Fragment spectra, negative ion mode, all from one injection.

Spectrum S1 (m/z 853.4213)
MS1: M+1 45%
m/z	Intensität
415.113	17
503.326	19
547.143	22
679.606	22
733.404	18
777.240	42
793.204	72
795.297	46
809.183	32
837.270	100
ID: Ion formula probably C43H65O17-. A better scan would help confirm this. Some main peaks are unassigned, so the spectrum may be mixed. Eluted at 79.6 min. Energy setting: 35.

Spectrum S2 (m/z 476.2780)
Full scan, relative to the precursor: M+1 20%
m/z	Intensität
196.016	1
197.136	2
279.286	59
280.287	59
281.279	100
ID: Ion formula probably C23H43NO7P-. A better scan would help confirm this. Eluted at 79.6 min. Energy setting: 35.

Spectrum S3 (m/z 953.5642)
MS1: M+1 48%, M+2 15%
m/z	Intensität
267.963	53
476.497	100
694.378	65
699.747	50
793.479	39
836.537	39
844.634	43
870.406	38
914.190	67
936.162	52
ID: Ion formula probably C46H87N2O14P2-. This ion alone may not settle the call. Eluted at 79.6 min. Energy setting: 35.

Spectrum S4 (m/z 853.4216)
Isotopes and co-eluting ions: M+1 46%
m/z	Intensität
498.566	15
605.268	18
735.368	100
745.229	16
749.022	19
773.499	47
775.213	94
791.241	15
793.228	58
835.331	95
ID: Ion formula probably C43H65O17-. Some main peaks are unassigned, so the spectrum may be mixed. Eluted at 79.4 min. Energy setting: 35.

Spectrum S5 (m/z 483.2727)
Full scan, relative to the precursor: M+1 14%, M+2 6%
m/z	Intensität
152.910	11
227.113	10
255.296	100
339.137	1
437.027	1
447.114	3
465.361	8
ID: Ion formula probably C22H44O9P-. A better scan would help confirm this. Some main peaks are unassigned, so the spectrum may be mixed. Eluted at 78.8 min. Energy setting: 35.

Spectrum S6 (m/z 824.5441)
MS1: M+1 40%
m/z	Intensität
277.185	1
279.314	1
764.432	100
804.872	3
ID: Ion formula probably C45H79NO10P-. Some main peaks are unassigned, so the spectrum may be mixed. Eluted at 79.2 min. Energy setting: 35.

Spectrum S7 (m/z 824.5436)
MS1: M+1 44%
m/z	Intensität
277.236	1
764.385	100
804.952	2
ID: Ion formula probably C45H79NO10P-. A better scan would help confirm this. Some main peaks are unassigned, so the spectrum may be mixed. Eluted at 79.7 min. Energy setting: 35.

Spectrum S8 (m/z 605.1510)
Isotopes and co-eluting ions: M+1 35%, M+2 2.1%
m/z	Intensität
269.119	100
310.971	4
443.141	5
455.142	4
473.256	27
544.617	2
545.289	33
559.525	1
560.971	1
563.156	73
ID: Composition C28H29O15-; not identified further. A better scan would help confirm this. Some main peaks are unassigned, so the spectrum may be mixed. Eluted at 79.8 min. Energy setting: 35.

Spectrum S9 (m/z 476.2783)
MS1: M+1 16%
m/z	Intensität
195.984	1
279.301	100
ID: Composition C23H43NO7P-; not identified further. A better scan would help confirm this. Eluted at 79.3 min. Energy setting: 35.

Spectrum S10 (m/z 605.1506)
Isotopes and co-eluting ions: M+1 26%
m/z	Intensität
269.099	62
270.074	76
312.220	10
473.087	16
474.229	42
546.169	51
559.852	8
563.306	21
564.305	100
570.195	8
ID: Ion formula probably C28H29O15-. A better scan would help confirm this. Some main peaks are unassigned, so the spectrum may be mixed. Eluted at 78.9 min. Energy setting: 35.

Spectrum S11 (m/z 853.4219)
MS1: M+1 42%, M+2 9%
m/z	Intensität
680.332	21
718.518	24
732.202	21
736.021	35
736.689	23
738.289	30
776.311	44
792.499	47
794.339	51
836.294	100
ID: Ion formula probably C43H65O17-. A better scan would help confirm this. Some main peaks are unassigned, so the spectrum may be mixed. Eluted at 79.6 min. Energy setting: 35.

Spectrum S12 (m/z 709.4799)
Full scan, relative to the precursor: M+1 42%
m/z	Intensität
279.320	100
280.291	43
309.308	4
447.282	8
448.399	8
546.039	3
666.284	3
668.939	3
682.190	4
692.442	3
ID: Ion formula probably C40H70O8P-. A better scan would help confirm this. Some main peaks are unassigned, so the spectrum may be mixed. Eluted at 79.0 min. Energy setting: 35.

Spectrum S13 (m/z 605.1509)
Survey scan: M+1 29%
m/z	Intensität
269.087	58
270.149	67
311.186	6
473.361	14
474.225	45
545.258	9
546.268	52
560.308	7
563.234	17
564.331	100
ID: Ion formula probably C28H29O15-. Some main peaks are unassigned, so the spectrum may be mixed. Eluted at 78.8 min. Energy setting: 35.

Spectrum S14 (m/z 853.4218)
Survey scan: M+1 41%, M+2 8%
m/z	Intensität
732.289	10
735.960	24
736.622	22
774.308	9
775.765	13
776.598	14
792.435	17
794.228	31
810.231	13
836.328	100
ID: Ion formula probably C43H65O17-. A better scan would help confirm this. Some main peaks are unassigned, so the spectrum may be mixed. Eluted at 79.6 min. Energy setting: 35.

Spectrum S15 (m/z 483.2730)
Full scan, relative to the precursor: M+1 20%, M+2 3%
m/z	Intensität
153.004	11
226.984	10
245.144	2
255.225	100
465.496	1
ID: Ion formula probably C22H44O9P-. A better scan would help confirm this. Eluted at 79.5 min. Energy setting: 35.

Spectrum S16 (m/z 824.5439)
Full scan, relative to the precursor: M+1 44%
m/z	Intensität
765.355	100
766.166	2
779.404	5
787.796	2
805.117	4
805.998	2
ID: Ion formula probably C45H79NO10P-. Some main peaks are unassigned, so the spectrum may be mixed. Eluted at 79.9 min. Energy setting: 35.

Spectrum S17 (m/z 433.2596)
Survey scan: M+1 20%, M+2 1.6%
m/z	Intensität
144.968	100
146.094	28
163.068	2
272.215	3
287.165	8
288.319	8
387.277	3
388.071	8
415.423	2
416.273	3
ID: Ion formula probably C25H37O6-. A better scan would help confirm this. Some main peaks are unassigned, so the spectrum may be mixed. Eluted at 79.0 min. Energy setting: 35.

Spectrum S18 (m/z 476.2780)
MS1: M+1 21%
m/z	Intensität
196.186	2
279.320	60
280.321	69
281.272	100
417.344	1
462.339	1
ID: Ion formula probably C23H43NO7P-. A better scan would help confirm this. Some main peaks are unassigned, so the spectrum may be mixed. Eluted at 79.6 min. Energy setting: 35.

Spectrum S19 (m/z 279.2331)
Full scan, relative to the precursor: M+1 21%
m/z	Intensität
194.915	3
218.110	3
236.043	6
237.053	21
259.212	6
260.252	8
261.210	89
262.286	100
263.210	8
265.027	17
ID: Ion formula probably C18H31O2-. A better scan would help confirm this. Some main peaks are unassigned, so the spectrum may be mixed. Eluted at 79.7 min. Energy setting: 35.

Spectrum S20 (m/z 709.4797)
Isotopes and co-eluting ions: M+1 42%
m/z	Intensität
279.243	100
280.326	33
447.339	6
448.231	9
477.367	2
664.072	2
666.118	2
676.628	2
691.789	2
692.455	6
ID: Ion formula probably C40H70O8P-. A better scan would help confirm this. Eluted at 79.8 min. Energy setting: 35.

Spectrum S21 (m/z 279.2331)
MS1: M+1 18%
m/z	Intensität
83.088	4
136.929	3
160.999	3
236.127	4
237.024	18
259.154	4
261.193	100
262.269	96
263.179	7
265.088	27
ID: Ion formula probably C18H31O2-. A better scan would help confirm this. Some main peaks are unassigned, so the spectrum may be mixed. Eluted at 79.6 min. Energy setting: 35.

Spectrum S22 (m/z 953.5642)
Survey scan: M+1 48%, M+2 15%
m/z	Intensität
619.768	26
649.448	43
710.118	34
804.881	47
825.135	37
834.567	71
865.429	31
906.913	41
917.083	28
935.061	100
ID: Ion formula probably C46H87N2O14P2-. This ion alone may not settle the call. Some main peaks are unassigned, so the spectrum may be mixed. Eluted at 79.6 min. Energy setting: 35.

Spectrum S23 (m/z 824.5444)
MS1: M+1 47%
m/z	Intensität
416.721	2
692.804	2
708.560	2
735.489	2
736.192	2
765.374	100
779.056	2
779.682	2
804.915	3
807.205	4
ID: Ion formula probably C45H79NO10P-. Some main peaks are unassigned, so the spectrum may be mixed. Eluted at 79.4 min. Energy setting: 35.

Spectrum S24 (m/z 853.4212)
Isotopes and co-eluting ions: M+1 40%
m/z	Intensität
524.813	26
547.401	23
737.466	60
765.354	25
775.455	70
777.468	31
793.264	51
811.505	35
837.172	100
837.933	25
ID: Ion formula probably C43H65O17-. A better scan would help confirm this. Some main peaks are unassigned, so the spectrum may be mixed. Eluted at 79.7 min. Energy setting: 35.

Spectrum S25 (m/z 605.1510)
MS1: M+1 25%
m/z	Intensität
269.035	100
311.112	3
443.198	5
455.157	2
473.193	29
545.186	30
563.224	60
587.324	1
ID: Ion formula probably C28H29O15-. A better scan would help confirm this. Some main peaks are unassigned, so the spectrum may be mixed. Eluted at 79.3 min. Energy setting: 35.

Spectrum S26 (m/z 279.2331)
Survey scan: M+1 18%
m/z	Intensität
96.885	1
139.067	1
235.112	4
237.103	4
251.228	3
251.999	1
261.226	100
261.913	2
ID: Ion formula probably C18H31O2-. Eluted at 79.5 min. Energy setting: 35.

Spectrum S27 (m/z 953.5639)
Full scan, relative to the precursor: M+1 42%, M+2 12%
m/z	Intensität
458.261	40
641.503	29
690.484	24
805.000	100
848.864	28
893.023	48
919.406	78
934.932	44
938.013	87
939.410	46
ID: Ion formula probably C46H87N2O14P2-. This ion alone may not settle the call. Some main peaks are unassigned, so the spectrum may be mixed. Eluted at 79.6 min. Energy setting: 35.

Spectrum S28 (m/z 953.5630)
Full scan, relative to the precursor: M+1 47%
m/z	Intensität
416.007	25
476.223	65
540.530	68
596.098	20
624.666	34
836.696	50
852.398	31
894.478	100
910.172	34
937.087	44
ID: Ion formula probably C46H87N2O14P2-. This ion alone may not settle the call. Eluted at 79.6 min. Energy setting: 35.

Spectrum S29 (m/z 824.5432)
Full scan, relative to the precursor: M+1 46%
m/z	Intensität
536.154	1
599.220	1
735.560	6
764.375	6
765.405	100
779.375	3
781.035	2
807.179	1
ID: Ion formula probably C45H79NO10P-. Some main peaks are unassigned, so the spectrum may be mixed. Eluted at 79.3 min. Energy setting: 35.

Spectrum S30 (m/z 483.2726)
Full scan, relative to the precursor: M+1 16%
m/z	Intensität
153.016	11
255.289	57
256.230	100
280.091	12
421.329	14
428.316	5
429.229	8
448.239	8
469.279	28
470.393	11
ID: Ion formula probably C22H44O9P-. A better scan would help confirm this. Some main peaks are unassigned, so the spectrum may be mixed. Eluted at 79.9 min. Energy setting: 35.

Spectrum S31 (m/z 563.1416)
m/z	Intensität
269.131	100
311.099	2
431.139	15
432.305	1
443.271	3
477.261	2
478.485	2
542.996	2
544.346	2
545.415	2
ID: Ion formula probably C26H27O14-. A better scan would help confirm this. Some main peaks are unassigned, so the spectrum may be mixed. The spectrum may be mixed. Eluted at 79.8 min. Energy setting: 35.

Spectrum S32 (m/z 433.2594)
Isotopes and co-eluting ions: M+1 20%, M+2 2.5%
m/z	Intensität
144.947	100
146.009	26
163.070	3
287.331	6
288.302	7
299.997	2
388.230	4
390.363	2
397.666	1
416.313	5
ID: Ion formula probably C25H37O6-. A better scan would help confirm this. Some main peaks are unassigned, so the spectrum may be mixed. Eluted at 79.1 min. Energy setting: 35.

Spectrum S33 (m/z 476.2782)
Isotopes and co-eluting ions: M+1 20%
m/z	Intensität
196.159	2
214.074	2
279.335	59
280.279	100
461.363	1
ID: Composition C23H43NO7P-; not identified further. A better scan would help confirm this. Eluted at 79.4 min. Energy setting: 35.

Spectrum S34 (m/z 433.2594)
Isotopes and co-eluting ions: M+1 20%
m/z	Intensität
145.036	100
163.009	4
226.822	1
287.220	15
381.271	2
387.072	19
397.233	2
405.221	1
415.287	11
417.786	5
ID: Ion formula probably C25H37O6-. A better scan would help confirm this. Some main peaks are unassigned, so the spectrum may be mixed. Eluted at 78.9 min. Energy setting: 35.

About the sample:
Listed for the study as a whole: Petroselinum crispum, blank sample
Acquired on: LTQ-FT (Thermo Fisher Scientific)
Run details: organism: Petroselinum crispum; tissue: shoot; cultivar: Paramount; treatment: greenhouse grown
Study: LC-MS analysis of parsley
